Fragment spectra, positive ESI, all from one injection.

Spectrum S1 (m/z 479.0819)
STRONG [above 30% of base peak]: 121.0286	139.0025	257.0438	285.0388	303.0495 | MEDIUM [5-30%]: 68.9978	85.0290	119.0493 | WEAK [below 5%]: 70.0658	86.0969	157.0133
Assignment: Likely formula C21H18O13 ([M+H]+, ion C21H19O13+). Energy setting: 27.5.

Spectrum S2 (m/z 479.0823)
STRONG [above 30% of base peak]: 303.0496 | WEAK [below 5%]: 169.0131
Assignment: The ion is C21H19O13+. Energy setting: 27.5.

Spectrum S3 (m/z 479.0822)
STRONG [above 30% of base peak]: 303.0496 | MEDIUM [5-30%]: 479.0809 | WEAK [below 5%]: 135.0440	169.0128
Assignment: The ion is C21H19O13+. Energy setting: 27.5.

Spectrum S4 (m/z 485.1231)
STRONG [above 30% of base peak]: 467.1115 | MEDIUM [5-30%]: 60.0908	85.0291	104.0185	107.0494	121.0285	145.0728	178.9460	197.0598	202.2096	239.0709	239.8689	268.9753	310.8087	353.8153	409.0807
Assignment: Ion formula probably C28H21O8+. Energy setting: 27.5.

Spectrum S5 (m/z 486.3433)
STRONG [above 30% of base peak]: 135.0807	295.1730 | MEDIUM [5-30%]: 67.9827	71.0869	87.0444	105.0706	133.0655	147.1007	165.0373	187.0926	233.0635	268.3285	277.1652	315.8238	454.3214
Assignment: Tentative formulas, best first: C27H52NO2S2+ 0.66. Top candidate: [M+H]+ of C27H51NO2S2. If C27H52NO2S2+: main product ions: 295.1730 C17H27O2S+, 277.1652 C14H29OS2+, 165.0373 C9H9OS+, 135.0807 C9H11O+, 133.0655 C9H9O+, 105.0706 C8H9+, 87.0444 C4H7O2+. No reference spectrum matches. Energy setting: 27.5.

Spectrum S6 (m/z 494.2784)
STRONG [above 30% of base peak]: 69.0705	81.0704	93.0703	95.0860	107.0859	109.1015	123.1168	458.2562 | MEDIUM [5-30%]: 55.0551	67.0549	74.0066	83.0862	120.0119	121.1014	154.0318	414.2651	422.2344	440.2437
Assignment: Fragments with one fitting formula: 123.1168 C9H15+, 121.1014 C9H13+, 109.1015 C8H13+, 107.0859 C8H11+, 95.0860 C7H11+, 93.0703 C7H9+, 83.0862 C6H11+, 81.0704 C6H9+, 69.0705 C5H9+, 67.0549 C5H7+. Formula: undetermined. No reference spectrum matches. Energy setting: 27.5.

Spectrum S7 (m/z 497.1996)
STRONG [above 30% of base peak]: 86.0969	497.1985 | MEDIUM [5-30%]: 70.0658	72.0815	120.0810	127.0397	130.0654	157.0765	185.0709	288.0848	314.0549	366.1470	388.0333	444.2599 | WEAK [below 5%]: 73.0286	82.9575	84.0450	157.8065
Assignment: Fragments with one fitting formula: 157.0765 C10H9N2+, 130.0654 C9H8N+, 127.0397 C6H7O3+, 120.0810 C8H10N+, 86.0969 C5H12N+, 84.0450 C4H6NO+, 73.0286 C3H5O2+, 70.0658 C4H8N+. Commonly read as 130.0654 (indole methylene), 120.0810 (phenylalanine immonium), 86.0969 (leucine or isoleucine immonium), though other structures fit. Formula: undetermined. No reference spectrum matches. Energy setting: 27.5.

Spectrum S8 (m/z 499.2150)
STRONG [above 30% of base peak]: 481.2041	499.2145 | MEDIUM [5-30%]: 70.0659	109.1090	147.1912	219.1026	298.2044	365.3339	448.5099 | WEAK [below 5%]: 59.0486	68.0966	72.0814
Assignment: Fragments with one fitting formula: 72.0814 C4H10N+. Formula: undetermined. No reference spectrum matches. Energy setting: 27.5.

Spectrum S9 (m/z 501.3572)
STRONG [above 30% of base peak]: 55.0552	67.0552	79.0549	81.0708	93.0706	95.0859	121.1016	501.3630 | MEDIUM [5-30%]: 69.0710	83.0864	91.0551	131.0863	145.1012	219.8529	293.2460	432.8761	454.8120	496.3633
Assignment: Fragments with one fitting formula: 145.1012 C11H13+, 131.0863 C10H11+, 121.1016 C9H13+, 95.0859 C7H11+, 93.0706 C7H9+, 79.0549 C6H7+. Formula: undetermined. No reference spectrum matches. Energy setting: 27.5.

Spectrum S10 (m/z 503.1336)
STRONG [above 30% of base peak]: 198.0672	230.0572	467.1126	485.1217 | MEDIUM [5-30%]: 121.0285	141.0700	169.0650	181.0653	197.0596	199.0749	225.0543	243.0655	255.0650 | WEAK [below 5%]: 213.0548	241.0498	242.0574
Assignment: Ion formula probably C28H23O9+. Confidence 0.62. Energy setting: 27.5.
Peak assignments: 121.0285: C7H5O2+; 141.0700: C11H9+; 169.0650: C12H9O+; 181.0653: C13H9O+; 197.0596: C13H9O2+; 198.0672: C13H10O2+•; 213.0548: C13H9O3+; 225.0543: C14H9O3+; 230.0572: C13H10O4+•; 241.0498: C14H9O4+; 243.0655: C14H11O4+; 255.0650: C15H11O4+; 467.1126: C28H19O7+ (2 H2O lost)

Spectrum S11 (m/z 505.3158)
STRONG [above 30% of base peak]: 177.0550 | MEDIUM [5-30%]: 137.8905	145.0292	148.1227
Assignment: Ion formula probably C29H45O7+. Confidence 0.62. Energy setting: 27.5.
Peak assignments: 145.0292: C9H5O2+; 177.0550: C10H9O3+

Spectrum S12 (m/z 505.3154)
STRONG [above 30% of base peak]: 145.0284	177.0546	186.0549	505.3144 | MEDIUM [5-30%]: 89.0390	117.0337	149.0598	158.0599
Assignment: Ion formula probably C29H45O7+. Confidence 0.54. Energy setting: 27.5.
Peak assignments: 89.0390: C7H5+; 117.0337: C8H5O+; 145.0284: C9H5O2+; 149.0598: C9H9O2+; 177.0546: C10H9O3+; 505.3144: precursor
Possible structures (probability): COc1cc(C=CC(=O)OCCCCCCCCCCCCCCC2C(=O)OC(C)C2O)ccc1O as [M+H]+ (in silico): 6%; COc1cc(C=CC(=O)OCCCCCCCCCCCCCCCC(=O)OC(CO)CO)ccc1O as [M+H-H2O]+: 6%; something else: 88%

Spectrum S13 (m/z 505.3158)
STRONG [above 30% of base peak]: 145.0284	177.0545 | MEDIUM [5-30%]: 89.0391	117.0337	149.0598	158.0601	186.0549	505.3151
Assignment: Ion formula probably C29H45O7+. Confidence 0.54. Energy setting: 27.5.
Peak assignments: 89.0391: C7H5+; 117.0337: C8H5O+; 145.0284: C9H5O2+; 149.0598: C9H9O2+; 177.0545: C10H9O3+; 505.3151: precursor
Possible structures (probability): COc1cc(C=CC(=O)OCCCCCCCCCCCCCCC2C(=O)OC(C)C2O)ccc1O as [M+H]+ (in silico): 6%; COc1cc(C=CC(=O)OCCCCCCCCCCCCCCCC(=O)OC(CO)CO)ccc1O as [M+H-H2O]+: 6%; something else: 88%

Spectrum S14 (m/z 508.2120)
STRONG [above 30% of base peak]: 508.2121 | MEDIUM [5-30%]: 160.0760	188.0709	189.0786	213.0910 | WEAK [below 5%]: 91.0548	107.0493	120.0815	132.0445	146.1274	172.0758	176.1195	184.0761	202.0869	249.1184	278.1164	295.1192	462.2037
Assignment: Fragments with one fitting formula: 120.0815 C8H10N+, 107.0493 C7H7O+, 91.0548 C7H7+. Commonly read as 91.0548 (benzyl or tropylium), though other structures fit. Tentative formulas, best first: C24H34N3O7S+ 0.11. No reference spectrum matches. Energy setting: 27.5.

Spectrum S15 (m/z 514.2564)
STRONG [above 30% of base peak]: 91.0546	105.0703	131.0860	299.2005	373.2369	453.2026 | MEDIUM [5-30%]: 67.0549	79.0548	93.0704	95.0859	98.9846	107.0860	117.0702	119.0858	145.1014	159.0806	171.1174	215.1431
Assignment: Ion formula probably C25H41NO8P+. Confidence 0.51. Energy setting: 27.5.
Peak assignments: 67.0549: C5H7+; 79.0548: C6H7+; 91.0546: C7H7+; 93.0704: C7H9+; 95.0859: C7H11+; 98.9846: H4O4P+; 105.0703: C8H9+; 107.0860: C8H11+; 117.0702: C9H9+; 119.0858: C9H11+; 131.0860: C10H11+; 145.1014: C11H13+; 159.0806: C11H11O+; 171.1174: C13H15+; 215.1431: C15H19O+; 299.2005: C20H27O2+

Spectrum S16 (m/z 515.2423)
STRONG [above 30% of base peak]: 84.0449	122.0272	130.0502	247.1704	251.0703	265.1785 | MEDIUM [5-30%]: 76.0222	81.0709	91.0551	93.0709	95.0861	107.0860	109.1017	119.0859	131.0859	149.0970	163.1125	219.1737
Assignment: Fragments with one fitting formula: 163.1125 C11H15O+, 149.0970 C10H13O+, 131.0859 C10H11+, 130.0502 C5H8NO3+, 119.0859 C9H11+, 109.1017 C8H13+, 107.0860 C8H11+, 95.0861 C7H11+, 84.0449 C4H6NO+. Commonly read as 84.0449 (glutamate or glutamine fragment), though other structures fit. Formula: undetermined. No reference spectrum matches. Energy setting: 27.5.

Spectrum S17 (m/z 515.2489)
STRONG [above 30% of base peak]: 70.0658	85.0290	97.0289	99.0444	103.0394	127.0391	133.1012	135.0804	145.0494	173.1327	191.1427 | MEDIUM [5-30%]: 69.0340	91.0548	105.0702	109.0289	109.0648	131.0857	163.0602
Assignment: Losses from the precursor: C12H20O10 to 191.1427. Fragments with one fitting formula: 173.1327 C13H17+, 135.0804 C9H11O+, 133.1012 C10H13+, 131.0857 C10H11+, 127.0391 C6H7O3+, 109.0648 C7H9O+, 109.0289 C6H5O2+, 105.0702 C8H9+, 103.0394 C4H7O3+, 99.0444 C5H7O2+, 97.0289 C5H5O2+, 91.0548 C7H7+, 85.0290 C4H5O2+, 70.0658 C4H8N+, 69.0340 C4H5O+. Commonly read as 70.0658 (proline immonium), though other structures fit. Formula: undetermined. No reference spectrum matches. Energy setting: 27.5.

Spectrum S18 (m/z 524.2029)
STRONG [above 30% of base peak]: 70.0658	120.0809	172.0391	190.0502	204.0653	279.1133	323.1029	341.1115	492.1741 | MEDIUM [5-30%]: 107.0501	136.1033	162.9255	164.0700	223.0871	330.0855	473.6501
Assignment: Fragments with one fitting formula: 120.0809 C8H10N+, 70.0658 C4H8N+. Commonly read as 120.0809 (phenylalanine immonium), 70.0658 (proline immonium), though other structures fit. Formula: undetermined. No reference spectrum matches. Energy setting: 27.5.

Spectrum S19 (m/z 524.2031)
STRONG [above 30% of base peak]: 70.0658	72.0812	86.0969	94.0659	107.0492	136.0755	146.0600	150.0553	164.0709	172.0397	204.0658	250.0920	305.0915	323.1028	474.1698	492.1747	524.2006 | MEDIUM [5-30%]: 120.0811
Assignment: Fragments with one fitting formula: 146.0600 C9H8NO+, 136.0755 C8H10NO+, 120.0811 C8H10N+, 107.0492 C7H7O+, 94.0659 C6H8N+, 86.0969 C5H12N+, 72.0812 C4H10N+, 70.0658 C4H8N+. Commonly read as 136.0755 (tyrosine immonium), 120.0811 (phenylalanine immonium), 86.0969 (leucine or isoleucine immonium), though other structures fit. Tentative formulas, best first: C27H30N3O8+ 0.27. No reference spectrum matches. Energy setting: 27.5.

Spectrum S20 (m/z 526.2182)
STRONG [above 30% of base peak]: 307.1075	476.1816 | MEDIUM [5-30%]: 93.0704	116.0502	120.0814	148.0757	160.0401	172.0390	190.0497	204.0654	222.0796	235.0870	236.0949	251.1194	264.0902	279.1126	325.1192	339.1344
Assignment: Fragments with one fitting formula: 148.0757 C9H10NO+, 120.0814 C8H10N+, 116.0502 C8H6N+, 93.0704 C7H9+. Formula: undetermined. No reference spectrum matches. Energy setting: 27.5.

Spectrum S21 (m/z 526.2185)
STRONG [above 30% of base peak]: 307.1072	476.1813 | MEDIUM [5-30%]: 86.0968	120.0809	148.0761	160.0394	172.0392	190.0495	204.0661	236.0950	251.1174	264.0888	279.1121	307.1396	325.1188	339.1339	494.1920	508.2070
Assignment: Fragments with one fitting formula: 120.0809 C8H10N+, 86.0968 C5H12N+. Commonly read as 86.0968 (leucine or isoleucine immonium), though other structures fit. Tentative formulas, best first: C23H38NNaO9P+ 0.10. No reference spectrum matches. Energy setting: 27.5.

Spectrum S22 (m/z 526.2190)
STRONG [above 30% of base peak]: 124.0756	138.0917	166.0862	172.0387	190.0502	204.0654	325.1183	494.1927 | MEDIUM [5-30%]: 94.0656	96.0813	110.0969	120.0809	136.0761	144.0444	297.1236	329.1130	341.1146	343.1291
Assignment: Likely formula C27H31N3O8 ([M+H]+, ion C27H32N3O8+). Confidence 0.76. Energy setting: 27.5.
Peak assignments: 94.0656: C6H8N+; 96.0813: C6H10N+; 110.0969: C7H12N+; 120.0809: C8H10N+; 124.0756: C7H10NO+; 136.0761: C8H10NO+; 138.0917: C8H12NO+; 144.0444: C9H6NO+; 166.0862: C9H12NO2+; 190.0502: C10H8NO3+; 204.0654: C11H10NO3+; 297.1236: C17H17N2O3+; 325.1183: C18H17N2O4+; 329.1130: C17H17N2O5+; 341.1146: C18H17N2O5+; 343.1291: C18H19N2O5+; 494.1927: C26H28N3O7+ (CH4O lost)

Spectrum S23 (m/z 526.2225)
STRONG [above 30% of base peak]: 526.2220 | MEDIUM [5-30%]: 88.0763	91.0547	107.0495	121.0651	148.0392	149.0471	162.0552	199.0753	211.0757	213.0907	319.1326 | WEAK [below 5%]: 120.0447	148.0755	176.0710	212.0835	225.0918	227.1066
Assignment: Fragments with one fitting formula: 148.0392 C8H6NO2+, 121.0651 C8H9O+, 107.0495 C7H7O+, 91.0547 C7H7+, 88.0763 C4H10NO+. Commonly read as 91.0547 (benzyl or tropylium), though other structures fit. Formula: undetermined. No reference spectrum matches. Energy setting: 27.5.

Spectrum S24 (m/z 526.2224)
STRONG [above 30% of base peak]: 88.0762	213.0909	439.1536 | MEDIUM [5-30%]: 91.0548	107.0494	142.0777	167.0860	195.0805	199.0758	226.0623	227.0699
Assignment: Fragments with one fitting formula: 107.0494 C7H7O+, 91.0548 C7H7+, 88.0762 C4H10NO+. Commonly read as 91.0548 (benzyl or tropylium), though other structures fit. Formula: undetermined. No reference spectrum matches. Energy setting: 27.5.

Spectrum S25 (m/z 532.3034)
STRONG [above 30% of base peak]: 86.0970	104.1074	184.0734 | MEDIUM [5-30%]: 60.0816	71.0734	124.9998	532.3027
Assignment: Tentatively the lipid PC 18:3 (C26H46NO8P, [M+H]+). Confidence 0.50. Energy setting: 27.5.
Peak assignments: 60.0816: C3H10N+; 86.0970: C5H12N+; 104.1074: C5H14NO+; 124.9998: C2H6O4P+; 184.0734: C5H15NO4P+; 532.3027: precursor

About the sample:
Species named by the depositors: Marchantia polymorpha
Acquired on: Q Exactive
Study: Reference metabolome of Marchantia polymorpha, several tissues, redundant spectra removed
